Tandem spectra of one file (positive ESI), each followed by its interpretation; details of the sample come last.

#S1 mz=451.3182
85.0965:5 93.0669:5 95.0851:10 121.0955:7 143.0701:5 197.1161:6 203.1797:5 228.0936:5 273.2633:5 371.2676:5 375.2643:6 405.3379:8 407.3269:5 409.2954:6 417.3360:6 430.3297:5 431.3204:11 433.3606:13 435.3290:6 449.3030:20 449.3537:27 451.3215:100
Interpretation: Losses from the precursor: CO2 to 407.3269. Small ions: 143.0701 C7H11O3+, 95.0851 C7H11+. Retention 7.3 min.

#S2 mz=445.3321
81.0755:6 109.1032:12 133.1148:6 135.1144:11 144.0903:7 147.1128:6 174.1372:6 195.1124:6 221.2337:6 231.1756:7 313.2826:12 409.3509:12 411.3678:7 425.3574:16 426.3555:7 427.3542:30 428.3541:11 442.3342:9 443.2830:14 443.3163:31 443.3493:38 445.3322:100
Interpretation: Best ion formula, uncertain: C28H45O4+. A better scan would help confirm this. Much of the strong signal is not assigned to this ion. Retention 7.3 min.

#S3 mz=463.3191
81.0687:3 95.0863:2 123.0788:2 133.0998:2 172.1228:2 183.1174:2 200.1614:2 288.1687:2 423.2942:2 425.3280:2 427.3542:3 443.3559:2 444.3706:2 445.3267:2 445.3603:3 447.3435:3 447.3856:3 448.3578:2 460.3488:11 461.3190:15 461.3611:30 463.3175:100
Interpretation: Best ion formula, uncertain: C29H44NaO3+. Another ion of the same compound would help confirm this. Retention 7.4 min.
